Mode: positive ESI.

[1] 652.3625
(110.0699 : 5) "C5H8N3+"
(126.0530 : 3)
(129.1007 : 3)
(147.0758 : 4) "C5H11N2O3+"
(183.1477 : 3)
(195.1133 : 3)
(198.1220 : 4)
(199.1082 : 3)
(208.1093 : 13) "C15H14N+"
(209.0924 : 7)
(211.1433 : 4)
(217.1182 : 24)
(218.1192 : 5)
(226.1189 : 10)
(244.1289 : 22)
(245.1320 : 4)
(276.1691 : 6)
(294.1825 : 3)
(314.1706 : 100)
(315.1728 : 16)
(321.1921 : 4)
(322.1762 : 10)
(339.2010 : 15)
(340.2039 : 5)
(341.2161 : 3)
(419.2307 : 4)
(419.7234 : 3)
(427.2540 : 3)
(436.2563 : 4)
(504.2468 : 4)
(617.3319 : 3)
(630.3262 : 4)
(634.3552 : 17) "C30H48N7O8+ (loss of H2O)"
(635.3502 : 6)
(636.3454 : 4)
(652.3651 : 37) "C30H50N7O9+ precursor"
Result: C30H50N7O9+; most likely C30H49N7O9 as [M+H]+. No structure assigned. Likely class: Polypeptides. Confidence 0.88. tR 231 s.
Structure candidates for C30H49N7O9 [M+H]+, most likely first: 13% CC(C)CC(NC(=O)C1CCCN1C(=O)C(N)CCC(N)=O)C(=O)N1CCCC1C(=O)N1CCCC1C(=O)NC(C(=O)O)C(C)O (in silico); 87% none of these

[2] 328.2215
(98.0581 : 9) "C5H8NO+"
(104.0503 : 4)
(110.0695 : 9) "C5H8N3+"
(112.0864 : 3)
(116.0692 : 3)
(120.0789 : 8) "C8H10N+"
(126.0518 : 4)
(129.1005 : 16) "C6H13N2O+"
(130.0638 : 4)
(136.0751 : 6) "C8H10NO+"
(139.0868 : 2)
(147.1111 : 3)
(159.0922 : 3)
(169.1337 : 9) "C9H17N2O+"
(183.1485 : 12) "C10H19N2O+"
(185.1640 : 3)
(197.1277 : 3)
(211.1447 : 5)
(215.1387 : 100)
(216.1413 : 11)
(217.1450 : 3)
(229.1538 : 2)
(244.1659 : 8)
(328.2250 : 4)
Result: [M+H]+ of C16H29N3O4; a weak lead is Ile-Pro-Val, CCC(C)C(N)C(=O)N1CCCC1C(=O)NC(C(=O)O)C(C)C or something close to it. Confidence 0.52. tR 241 s.
Structure candidates for C16H29N3O4 [M+H]+, most likely first: 27% Leu-Pro-Val, CC(C)CC(N)C(=O)N1CCCC1C(=O)NC(C(=O)O)C(C)C; 23% Ile-Pro-Val, CCC(C)C(N)C(=O)N1CCCC1C(=O)NC(C(=O)O)C(C)C; 50% none of these

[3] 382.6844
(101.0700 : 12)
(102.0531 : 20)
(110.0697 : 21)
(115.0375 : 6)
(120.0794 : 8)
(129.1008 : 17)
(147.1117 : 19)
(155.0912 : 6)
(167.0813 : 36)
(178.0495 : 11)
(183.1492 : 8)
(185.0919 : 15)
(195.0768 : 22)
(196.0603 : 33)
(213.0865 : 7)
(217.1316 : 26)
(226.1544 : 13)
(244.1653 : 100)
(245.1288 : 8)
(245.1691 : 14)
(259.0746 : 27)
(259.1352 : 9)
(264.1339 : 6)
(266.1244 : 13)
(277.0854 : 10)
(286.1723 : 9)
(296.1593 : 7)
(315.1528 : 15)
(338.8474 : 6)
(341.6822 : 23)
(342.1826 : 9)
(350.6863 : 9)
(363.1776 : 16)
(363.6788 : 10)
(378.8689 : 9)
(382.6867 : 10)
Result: Small ions: 102.0531 C4H8NO2+, 101.0700 C4H9N2O+. No confident formula. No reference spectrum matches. tR 218 s.

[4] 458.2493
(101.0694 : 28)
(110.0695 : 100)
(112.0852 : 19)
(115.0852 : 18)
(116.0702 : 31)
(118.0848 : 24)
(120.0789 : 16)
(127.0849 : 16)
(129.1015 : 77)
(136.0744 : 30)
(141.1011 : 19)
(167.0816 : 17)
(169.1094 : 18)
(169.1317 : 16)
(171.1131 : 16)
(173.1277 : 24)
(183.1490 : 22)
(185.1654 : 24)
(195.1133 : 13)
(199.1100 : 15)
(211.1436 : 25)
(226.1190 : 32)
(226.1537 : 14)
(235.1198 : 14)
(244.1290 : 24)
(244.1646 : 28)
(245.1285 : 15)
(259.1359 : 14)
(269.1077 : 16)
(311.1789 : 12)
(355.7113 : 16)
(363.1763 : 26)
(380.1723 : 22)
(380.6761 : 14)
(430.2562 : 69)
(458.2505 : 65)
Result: Small ions: 118.0848 C5H12NO2+, 116.0702 C5H10NO2+, 115.0852 C5H11N2O+, 101.0694 C4H9N2O+. No confident formula. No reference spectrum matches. tR 248 s.

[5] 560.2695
(101.0682 : 4)
(102.0520 : 4)
(110.0698 : 12) "C5H8N3+"
(115.0849 : 3)
(116.0680 : 5)
(120.0793 : 19) "C8H10N+"
(129.1008 : 15) "C6H13N2O+"
(136.0748 : 10) "C8H10NO+"
(141.1016 : 27) "C7H13N2O+"
(143.1162 : 3)
(157.1332 : 3)
(169.0969 : 30) "C8H13N2O2+"
(169.1336 : 3)
(183.1501 : 9)
(197.1285 : 4)
(199.1083 : 3)
(203.1024 : 7)
(211.1435 : 4) "C11H19N2O2+"
(217.1212 : 14) "C14H17O2+"
(226.1553 : 5)
(230.1141 : 3)
(244.1289 : 6)
(244.1644 : 3)
(245.1133 : 100)
(246.1149 : 9)
(247.1111 : 4)
(300.1556 : 4)
(314.1702 : 6)
(316.1643 : 14)
(330.1917 : 3)
(392.1802 : 10)
(393.1837 : 3)
(413.2216 : 4) "C20H33N2O7+"
(458.2596 : 3)
(522.2541 : 3)
(560.2737 : 27)
Result: Best ion formula, uncertain: C27H38N5O8+. Confidence 0.50. tR 257 s.
Structure candidates for C27H37N5O8 [M+H]+, most likely first: 13% CC(N)C(=O)N1CCCC1C(=O)NC(Cc1ccccc1)C(=O)N1CCCC1C(=O)NC(CCC(=O)O)C(=O)O; 87% none of these

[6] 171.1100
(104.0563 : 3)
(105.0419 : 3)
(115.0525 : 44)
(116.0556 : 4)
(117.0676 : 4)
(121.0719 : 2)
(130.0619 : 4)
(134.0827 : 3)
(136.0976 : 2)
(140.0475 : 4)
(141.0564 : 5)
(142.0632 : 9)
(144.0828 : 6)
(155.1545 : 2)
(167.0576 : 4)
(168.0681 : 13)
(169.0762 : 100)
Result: Best ion formula, uncertain: C8H15N2O2+. Some main peaks are unassigned, so the spectrum may be mixed. tR 226 s.

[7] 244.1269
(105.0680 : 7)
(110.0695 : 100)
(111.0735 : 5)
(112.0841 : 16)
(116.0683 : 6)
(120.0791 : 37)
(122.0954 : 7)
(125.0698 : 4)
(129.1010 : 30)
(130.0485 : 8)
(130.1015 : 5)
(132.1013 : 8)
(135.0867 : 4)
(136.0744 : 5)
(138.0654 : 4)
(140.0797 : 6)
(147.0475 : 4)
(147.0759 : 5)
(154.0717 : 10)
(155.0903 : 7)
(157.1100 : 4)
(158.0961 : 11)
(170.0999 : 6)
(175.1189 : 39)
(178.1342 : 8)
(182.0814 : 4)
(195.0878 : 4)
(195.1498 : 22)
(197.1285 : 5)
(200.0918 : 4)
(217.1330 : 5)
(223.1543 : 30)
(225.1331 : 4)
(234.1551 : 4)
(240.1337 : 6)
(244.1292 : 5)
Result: Losses from the precursor: C5H8O4 to 112.0841. Small ions: 116.0683 C5H10NO2+. Tentative formulas, best first: C10H18N3O4+ (score 0.13, explains 70%). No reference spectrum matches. tR 235 s.

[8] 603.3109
(130.0485 : 2)
(136.0748 : 11) "C8H10NO+"
(147.0754 : 14) "C5H11N2O3+"
(169.1334 : 14) "C9H17N2O+"
(197.1285 : 20)
(227.1033 : 4)
(233.1286 : 6)
(244.1289 : 100)
(245.1325 : 12)
(261.1234 : 4)
(360.1917 : 5)
(407.1917 : 10)
(408.1961 : 3)
(457.2434 : 2)
(504.2453 : 6) "C24H34N5O7+ (loss of C5H9NO)"
(603.3138 : 46) "C29H43N6O8+ precursor"
Result: Likely CC(C)C(N)C(=O)N1CCCC1C(=O)NC(Cc1ccc(O)cc1)C(=O)N1CCCC1C(=O)NC(CCC(N)=O)C(=O)O or a close isomer (C29H42N6O8, [M+H]+). Confidence 0.78. tR 217 s.
Structure candidates for C29H42N6O8 [M+H]+, most likely first: 78% CC(C)C(N)C(=O)N1CCCC1C(=O)NC(Cc1ccc(O)cc1)C(=O)N1CCCC1C(=O)NC(CCC(N)=O)C(=O)O; 22% none of these

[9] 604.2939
(116.0691 : 17) "C5H10NO2+"
(136.0741 : 36) "C8H10NO+"
(169.1333 : 33) "C9H17N2O+"
(170.1377 : 4)
(183.1496 : 6)
(197.1284 : 31)
(198.1305 : 4)
(201.1260 : 3) "C14H17O+"
(211.1448 : 3) "C16H19+"
(217.1177 : 5) "C9H17N2O4+"
(227.1022 : 46)
(228.1045 : 7)
(229.1172 : 8) "C10H17N2O4+"
(233.1290 : 33) "C18H17+"
(234.1283 : 3)
(245.1133 : 12)
(261.1233 : 62)
(262.1263 : 9)
(298.1771 : 4) "C19H24NO2+"
(314.1711 : 7)
(326.1711 : 50)
(327.1729 : 9)
(342.1814 : 9)
(344.1805 : 3)
(360.1906 : 30)
(361.1931 : 4)
(390.1641 : 3) "C19H24N3O6+"
(423.2244 : 3)
(441.2326 : 17)
(442.2398 : 4)
(461.2384 : 15)
(489.2355 : 58)
(490.2368 : 18)
(491.2417 : 3)
(507.2421 : 4) "C24H35N4O8+ (loss of C5H7NO)"
(604.2971 : 100) "C29H42N5O9+ precursor"
Result: Likely beta-casochemotide-1, CC(C)C(NC(=O)C1CCCN1C(=O)C(N)Cc1ccc(O)cc1)C(=O)NC(CCC(=O)O)C(=O)N1CCCC1C(=O)O or a close isomer (C29H41N5O9, [M+H]+). Likely class: Polypeptides. Confidence 0.74. tR 238 s.
Structure candidates for C29H41N5O9 [M+H]+, most likely first: 74% beta-casochemotide-1, CC(C)C(NC(=O)C1CCCN1C(=O)C(N)Cc1ccc(O)cc1)C(=O)NC(CCC(=O)O)C(=O)N1CCCC1C(=O)O; 26% none of these

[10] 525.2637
(110.0696 : 8) "C5H8N3+"
(115.0850 : 3)
(116.0694 : 2)
(126.0533 : 3)
(129.1017 : 3)
(130.0482 : 5) "C5H8NO3+"
(147.0757 : 23) "C5H11N2O3+"
(148.0792 : 3)
(183.1487 : 4)
(211.1445 : 4)
(217.1175 : 13)
(226.1181 : 3)
(227.1025 : 10)
(235.1180 : 2)
(244.1290 : 100)
(244.1686 : 2)
(245.1318 : 11)
(246.1320 : 2)
(261.1236 : 2)
(313.1269 : 2)
(314.1711 : 21)
(315.1717 : 4)
(357.2132 : 2)
(525.2645 : 4)
Result: Best ion formula, uncertain: C23H37N6O8+. Confidence 0.53. tR 232 s.

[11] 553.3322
(120.0792 : 3)
(136.0747 : 3)
(147.0754 : 15) "C5H11N2O3+"
(169.1335 : 3)
(183.1492 : 11) "C10H19N2O+"
(197.1283 : 2)
(211.1439 : 22)
(212.1466 : 2)
(227.1023 : 5)
(244.1291 : 100)
(245.1133 : 22)
(246.1176 : 2)
(283.1436 : 2)
(310.2122 : 5)
(343.1979 : 4)
(440.2510 : 3)
(553.3340 : 34) "C26H45N6O7+ precursor"
Result: [M+H]+ of C26H44N6O7; a weak lead is CC(C)CC(N)C(=O)N1CCCC1C(=O)NC(C(=O)N1CCCC1C(=O)NC(CCC(N)=O)C(=O)O)C(C)C or something close to it. Confidence 0.58. tR 242 s.
Structure candidates for C26H44N6O7 [M+H]+, most likely first: 58% CC(C)CC(N)C(=O)N1CCCC1C(=O)NC(C(=O)N1CCCC1C(=O)NC(CCC(N)=O)C(=O)O)C(C)C; 5% CCC(C)C(N)C(=O)N1CCCC1C(=O)NC(C(=O)N1CCCC1C(=O)NC(CCC(N)=O)C(=O)O)C(C)C (in silico); 37% none of these

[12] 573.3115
(110.0696 : 2) "C5H8N3+"
(112.0851 : 8) "C5H10N3+"
(116.0689 : 3) "C5H10NO2+"
(120.0788 : 4) "C8H10N+"
(127.0849 : 4) "C6H11N2O+"
(136.0740 : 1) "C8H10NO+"
(140.0814 : 2) "C6H10N3O+"
(154.0961 : 1) "C7H12N3O+"
(155.0804 : 8) "C7H11N2O2+"
(157.1083 : 6)
(169.1088 : 9)
(183.1488 : 2) "C10H19N2O+"
(197.1028 : 10)
(197.1284 : 1)
(214.1290 : 2) "C8H16N5O2+"
(217.1333 : 7) "C13H17N2O+"
(226.1181 : 2)
(244.1296 : 2)
(245.1282 : 7)
(263.1400 : 3) "C19H19O+"
(286.1750 : 1)
(302.1517 : 2)
(331.1613 : 2)
(376.1846 : 2)
(413.2290 : 5)
(414.2302 : 1)
(428.2137 : 6)
(430.2562 : 3)
(441.2260 : 2)
(458.2489 : 1)
(459.2372 : 4) "C21H31N8O4+"
(476.2610 : 7) "C22H34N7O5+ (loss of C5H7NO)"
(477.2646 : 1)
(556.2880 : 9) "C27H38N7O6+ (loss of NH3)"
(557.2892 : 3)
(573.3140 : 100) "C27H41N8O6+ precursor"
Result: [M+H]+ of C27H40N8O6; a weak lead is NC(N)=NCCCC(N)C(=O)NCC(=O)N1CCCC1C(=O)NC(Cc1ccccc1)C(=O)N1CCCC1C(=O)O or something close to it. Confidence 0.50. tR 244 s.

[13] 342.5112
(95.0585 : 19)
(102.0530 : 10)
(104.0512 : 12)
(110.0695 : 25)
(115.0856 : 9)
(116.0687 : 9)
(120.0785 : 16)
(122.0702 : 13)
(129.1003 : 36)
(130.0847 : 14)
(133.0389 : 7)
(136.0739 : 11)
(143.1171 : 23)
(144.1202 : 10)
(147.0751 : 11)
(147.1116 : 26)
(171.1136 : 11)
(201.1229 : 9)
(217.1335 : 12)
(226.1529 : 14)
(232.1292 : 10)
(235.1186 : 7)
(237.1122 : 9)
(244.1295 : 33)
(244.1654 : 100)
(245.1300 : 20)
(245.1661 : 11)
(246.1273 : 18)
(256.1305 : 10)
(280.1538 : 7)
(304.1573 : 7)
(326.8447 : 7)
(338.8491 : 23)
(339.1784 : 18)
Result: Small ions: 116.0687 C5H10NO2+, 115.0856 C5H11N2O+, 102.0530 C4H8NO2+. No confident formula. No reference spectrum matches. tR 225 s.

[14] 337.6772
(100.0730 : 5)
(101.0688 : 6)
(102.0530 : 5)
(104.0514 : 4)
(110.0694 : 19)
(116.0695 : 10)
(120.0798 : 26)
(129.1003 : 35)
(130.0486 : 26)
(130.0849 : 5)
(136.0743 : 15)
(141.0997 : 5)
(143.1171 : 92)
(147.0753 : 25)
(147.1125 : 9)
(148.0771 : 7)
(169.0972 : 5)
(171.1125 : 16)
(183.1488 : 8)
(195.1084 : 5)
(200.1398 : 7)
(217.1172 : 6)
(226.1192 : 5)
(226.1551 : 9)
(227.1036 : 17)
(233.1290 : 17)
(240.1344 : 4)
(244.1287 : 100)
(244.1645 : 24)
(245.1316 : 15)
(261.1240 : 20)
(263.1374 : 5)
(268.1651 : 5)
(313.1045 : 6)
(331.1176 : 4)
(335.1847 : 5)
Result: Small ions: 116.0695 C5H10NO2+, 101.0688 C4H9N2O+. No confident formula. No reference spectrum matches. tR 236 s.

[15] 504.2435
(101.0692 : 12) "C4H9N2O+"
(102.0525 : 15)
(104.0515 : 30)
(110.0695 : 41) "C5H8N3+"
(112.0847 : 10) "C5H10N3+"
(120.0804 : 10) "C8H10N+"
(121.0821 : 11)
(129.1006 : 36) "C6H13N2O+"
(136.0759 : 29) "C8H10NO+"
(143.1166 : 10) "C7H15N2O+"
(147.0756 : 38) "C5H11N2O3+"
(155.0916 : 10) "C6H11N4O+"
(173.1277 : 12) "C8H17N2O2+"
(198.1235 : 12)
(199.1038 : 10)
(201.1227 : 12) "C9H17N2O3+"
(203.1035 : 16) "C13H15O2+"
(211.1447 : 13) "C16H19+"
(215.1363 : 14) "C10H19N2O3+"
(217.1184 : 19)
(226.1193 : 22) "C15H16NO+"
(226.1553 : 20)
(230.1116 : 9) "C9H16N3O4+"
(233.0906 : 11) "C12H13N2O3+"
(233.1272 : 19) "C13H17N2O2+"
(235.1158 : 10)
(244.1289 : 100)
(244.1652 : 14)
(245.1323 : 11)
(261.0883 : 10) "C18H13O2+"
(261.1230 : 11)
(296.1615 : 13) "C19H22NO2+"
(380.6704 : 9)
(407.1883 : 11) "C19H27N4O6+ (loss of C5H7NO)"
(502.2812 : 13)
(504.2431 : 13) "C24H34N5O7+ precursor"
Result: C24H34N5O7+; most likely C24H33N5O7 as [M+H]+. No structure assigned. A better scan would help confirm this. Confidence 0.82. tR 234 s.
Structure candidates for C24H33N5O7 [M+H]+, most likely first: 17% NC(=O)CCC(NC(=O)C1CCCN1C(=O)C(Cc1ccc(O)cc1)NC(=O)C1CCCN1)C(=O)O (in silico); 83% none of these

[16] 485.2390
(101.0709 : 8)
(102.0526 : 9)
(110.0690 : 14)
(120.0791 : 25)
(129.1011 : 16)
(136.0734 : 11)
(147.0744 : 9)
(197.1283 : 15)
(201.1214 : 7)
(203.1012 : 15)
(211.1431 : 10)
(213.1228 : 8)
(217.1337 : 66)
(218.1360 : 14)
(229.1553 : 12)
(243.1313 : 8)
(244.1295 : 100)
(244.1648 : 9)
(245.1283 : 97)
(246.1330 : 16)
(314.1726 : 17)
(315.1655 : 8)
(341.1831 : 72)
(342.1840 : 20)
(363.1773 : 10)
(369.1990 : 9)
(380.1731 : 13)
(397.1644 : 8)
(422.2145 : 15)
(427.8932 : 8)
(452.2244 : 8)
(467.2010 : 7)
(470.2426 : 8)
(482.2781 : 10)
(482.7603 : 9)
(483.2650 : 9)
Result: Small ions: 102.0526 C4H8NO2+, 101.0709 C4H9N2O+. No confident formula. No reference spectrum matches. tR 222 s.

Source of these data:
Organisms in the study include: Xenorhabdus, Photorhabdus
MS platform: impact
Study design: UPLC-HRMS screen of 30 entomopathogenic bacterial strains of the genera Xenorhabdus and Photorhabdus. Culture extracts of each strain were measured alongside blanks and medium controls to compare their metabolite profiles.
Preparation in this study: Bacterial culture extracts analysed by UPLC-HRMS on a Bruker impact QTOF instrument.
Dataset: Xenorhabdus Photorhabdus GoetheUni
Keywords: Xenorhabdus, Photorhabus
MassIVE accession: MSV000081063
